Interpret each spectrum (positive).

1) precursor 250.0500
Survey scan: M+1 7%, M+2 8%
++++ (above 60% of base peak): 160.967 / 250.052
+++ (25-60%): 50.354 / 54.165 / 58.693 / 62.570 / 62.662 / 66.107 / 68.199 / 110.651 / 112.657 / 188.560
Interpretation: The ion is C7H17KNO4S+. Another ion of the same compound would help confirm this. Much of the strong signal is not assigned to this ion. tR 1297 s. Collision energy 35.

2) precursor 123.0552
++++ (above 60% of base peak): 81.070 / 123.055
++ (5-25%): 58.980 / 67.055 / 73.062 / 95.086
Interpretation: The ion is C6H7N2O+. A better scan would help confirm this. The spectrum may be mixed. tR 1306 s. Collision energy 35.

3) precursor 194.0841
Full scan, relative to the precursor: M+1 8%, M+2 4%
++++ (above 60% of base peak): 72.081 [C4H10N+] / 194.084 [C7H16NO3S+ (precursor)]
+++ (25-60%): 123.011 [C3H7O3S+ (loss of C4H9N)]
++ (5-25%): 71.073 / 147.080 / 164.038 [C5H10NO3S+ (loss of C2H6)]
+ (below 5%): 70.066 / 141.021 / 148.112
Interpretation: Tentative composition C7H16NO3S+. (p = 0.77). tR 1293 s. Collision energy 35.

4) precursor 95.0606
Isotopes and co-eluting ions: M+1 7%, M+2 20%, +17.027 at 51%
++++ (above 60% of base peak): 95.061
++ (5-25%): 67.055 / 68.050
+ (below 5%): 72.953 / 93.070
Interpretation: Ion C5H7N2+, likely [M+H]+ of C5H6N2; structure open. tR 1293 s. Collision energy 35.

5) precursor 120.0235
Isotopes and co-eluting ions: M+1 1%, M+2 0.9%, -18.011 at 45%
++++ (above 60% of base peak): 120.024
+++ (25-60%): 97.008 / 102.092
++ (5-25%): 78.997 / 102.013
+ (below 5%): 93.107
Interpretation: Precursor loses H2O to 102.013. tR 1320 s. Collision energy 35.

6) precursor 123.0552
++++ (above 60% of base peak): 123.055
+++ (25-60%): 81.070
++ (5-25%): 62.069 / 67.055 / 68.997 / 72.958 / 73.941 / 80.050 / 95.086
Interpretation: Tentative composition C6H7N2O+. This spectrum alone may not be enough to confirm it. The spectrum may be mixed. tR 1283 s. Collision energy 35.

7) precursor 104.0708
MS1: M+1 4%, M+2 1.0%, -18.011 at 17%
++++ (above 60% of base peak): 58.066 [C3H8N+ (loss of CH2O2)] / 86.061 [C4H8NO+ (loss of H2O)] / 104.071 [C4H10NO2+ (precursor)]
+++ (25-60%): 97.008
++ (5-25%): 74.912 / 97.022
Interpretation: Ion C4H10NO2+, likely [M+H]+ of C4H9NO2; structure open. (p = 0.73). tR 1310 s. Collision energy 35.

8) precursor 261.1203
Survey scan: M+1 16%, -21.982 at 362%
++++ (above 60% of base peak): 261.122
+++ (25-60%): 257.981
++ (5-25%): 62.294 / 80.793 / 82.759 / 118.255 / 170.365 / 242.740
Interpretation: The ion is C12H18N2NaO3+. Another ion of the same compound would help confirm this. Much of the strong signal is not assigned to this ion. tR 1303 s. Collision energy 35.

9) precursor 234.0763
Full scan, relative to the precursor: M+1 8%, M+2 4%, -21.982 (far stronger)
++++ (above 60% of base peak): 144.993 [C3H6NaO3S+ (loss of C4H11NO)]
+++ (25-60%): 234.076 [C7H17NNaO4S+ (precursor)]
++ (5-25%): 112.074 [C4H11NNaO+] / 186.020
+ (below 5%): 163.004
Interpretation: [M+Na]+ of C7H17NO4S; best candidate, uncertain: C[N+](C)(CCO)CCCS(=O)(=O)[O-]. Likely class: Organic sulfonic acids and derivatives. (p = 0.53). tR 1310 s. Collision energy 35.
Chance of each structure for C7H17NO4S [M+Na]+: C[N+](C)(CCO)CCCS(=O)(=O)[O-], p=0.53; none of these, p=0.47

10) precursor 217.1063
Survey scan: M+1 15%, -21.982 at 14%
++++ (above 60% of base peak): 111.044 [C6H7O2+] / 155.070 [C8H11O3+ (loss of C2H6O2)] / 173.081 [C8H13O4+ (loss of C2H4O)]
+++ (25-60%): 129.055 [C6H9O3+ (loss of C4H8O2)] / 217.107 [C10H17O5+ (precursor)]
++ (5-25%): 83.050 [C5H7O+] / 89.061 [C4H9O2+] / 107.972 / 188.198
Interpretation: Tentatively Lactone G (AA-DEG), O=C1CCCCC(=O)OCCOCCO1 or a related isomer (C10H16O5, [M+H]+). (p = 0.61). tR 1280 s. Collision energy 35.
Chance of each structure for C10H16O5 [M+H]+: Lactone G (AA-DEG), O=C1CCCCC(=O)OCCOCCO1, p=0.30; none of these, p=0.70

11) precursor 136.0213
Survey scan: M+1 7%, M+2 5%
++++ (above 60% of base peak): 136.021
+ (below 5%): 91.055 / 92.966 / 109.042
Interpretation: Tentative composition C7H6NS+. tR 1287 s. Collision energy 35.

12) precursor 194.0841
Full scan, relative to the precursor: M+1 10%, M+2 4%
++++ (above 60% of base peak): 72.081 [C4H10N+] / 194.084 [C7H16NO3S+ (precursor)]
+++ (25-60%): 123.011 [C3H7O3S+ (loss of C4H9N)]
++ (5-25%): 71.073 / 147.080 / 164.037 [C5H10NO3S+ (loss of C2H6)]
+ (below 5%): 59.050 / 70.066 / 141.021 / 148.112
Interpretation: Tentative composition C7H16NO3S+. (p = 0.77). tR 1316 s. Collision energy 35.

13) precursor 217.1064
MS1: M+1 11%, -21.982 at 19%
++++ (above 60% of base peak): 155.070 [C8H11O3+ (loss of C2H6O2)]
+++ (25-60%): 111.044 [C6H7O2+] / 173.081 [C8H13O4+ (loss of C2H4O)]
++ (5-25%): 83.049 [C5H7O+] / 84.066 / 89.060 [C4H9O2+] / 92.978 / 98.869 / 101.060 [C5H9O2+] / 129.055 [C6H9O3+ (loss of C4H8O2)] / 217.108 [C10H17O5+ (precursor)]
Interpretation: Tentatively Lactone G (AA-DEG), O=C1CCCCC(=O)OCCOCCO1 or a related isomer (C10H16O5, [M+H]+). (p = 0.61). tR 1303 s. Collision energy 35.
Chance of each structure for C10H16O5 [M+H]+: Lactone G (AA-DEG), O=C1CCCCC(=O)OCCOCCO1, p=0.30; none of these, p=0.70

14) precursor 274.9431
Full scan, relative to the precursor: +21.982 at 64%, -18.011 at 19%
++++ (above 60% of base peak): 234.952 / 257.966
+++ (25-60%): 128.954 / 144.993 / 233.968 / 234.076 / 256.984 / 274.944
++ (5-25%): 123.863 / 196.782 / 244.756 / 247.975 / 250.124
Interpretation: Likely inorganic or metal-containing ion. (p = 0.80). tR 1300 s. Collision energy 35.

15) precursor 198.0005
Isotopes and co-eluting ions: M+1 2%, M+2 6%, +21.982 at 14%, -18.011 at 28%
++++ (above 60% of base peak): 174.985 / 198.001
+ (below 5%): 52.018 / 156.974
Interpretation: Likely inorganic or metal-containing ion. A better scan would help confirm this. (p = 0.78). tR 1274 s. Collision energy 35.

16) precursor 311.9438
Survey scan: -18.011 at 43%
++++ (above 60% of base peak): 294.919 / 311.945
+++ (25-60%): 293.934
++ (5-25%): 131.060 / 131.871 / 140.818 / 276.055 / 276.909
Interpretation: Likely inorganic or metal-containing ion. (p = 0.80). tR 1280 s. Collision energy 35.

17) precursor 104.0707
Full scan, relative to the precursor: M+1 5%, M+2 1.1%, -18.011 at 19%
++++ (above 60% of base peak): 58.066 [C3H8N+ (loss of CH2O2)]
+++ (25-60%): 86.061 [C4H8NO+ (loss of H2O)] / 104.071 [C4H10NO2+ (precursor)]
++ (5-25%): 57.034 [C3H5O+ (loss of CH5NO)] / 97.008
Interpretation: Tentatively 3-aminoisobutanoic acid, CC(CN)C(=O)O or a related isomer (C4H9NO2, [M+H]+). (p = 0.57). tR 1287 s. Collision energy 35.
Chance of each structure for C4H9NO2 [M+H]+: 3-aminoisobutanoic acid, CC(CN)C(=O)O, p=0.49; none of these, p=0.51

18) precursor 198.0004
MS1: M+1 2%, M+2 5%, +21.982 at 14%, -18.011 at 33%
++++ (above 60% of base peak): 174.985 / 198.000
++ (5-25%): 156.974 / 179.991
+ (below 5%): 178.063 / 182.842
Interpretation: Likely inorganic or metal-containing ion. A better scan would help confirm this. (p = 0.78). tR 1297 s. Collision energy 35.

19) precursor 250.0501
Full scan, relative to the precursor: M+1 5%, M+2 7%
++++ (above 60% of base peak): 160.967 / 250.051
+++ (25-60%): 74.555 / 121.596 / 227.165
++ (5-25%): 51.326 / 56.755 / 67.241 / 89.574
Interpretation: The ion is C7H17KNO4S+. Another ion of the same compound would help confirm this. Much of the strong signal is not assigned to this ion. tR 1274 s. Collision energy 35.

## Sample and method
Organism: Mus musculus
Mass spectrometer: Thermo Q Exactive Orbitrap
Sample metadata: genotype: Akita (diabetic dam); material: placenta; method: HILIC, polarity switching, 13C-glucose tracing; chromatography: HILIC; SeQuant ZIC-HILIC (150 x 2.1mm,5um)
Project: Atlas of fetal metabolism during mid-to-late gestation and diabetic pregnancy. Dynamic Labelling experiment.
